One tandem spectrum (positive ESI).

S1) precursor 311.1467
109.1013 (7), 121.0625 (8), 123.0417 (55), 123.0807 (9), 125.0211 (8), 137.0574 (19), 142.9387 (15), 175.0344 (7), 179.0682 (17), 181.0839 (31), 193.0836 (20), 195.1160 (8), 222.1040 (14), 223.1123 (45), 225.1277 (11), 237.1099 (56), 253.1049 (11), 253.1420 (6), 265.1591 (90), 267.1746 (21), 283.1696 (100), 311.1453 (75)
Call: Tentative composition C14H24NaO6+. This scan alone may not settle the call. Much of the strong signal is not assigned to this ion. It comes off at 620 s.

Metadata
Source given for the study: Coral
MS platform: Q Exactive
Study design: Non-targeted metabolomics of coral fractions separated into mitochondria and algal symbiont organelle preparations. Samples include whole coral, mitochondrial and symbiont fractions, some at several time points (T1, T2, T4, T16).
Study: Coral Organelles
Tags: Coral, non-targted metabolomics
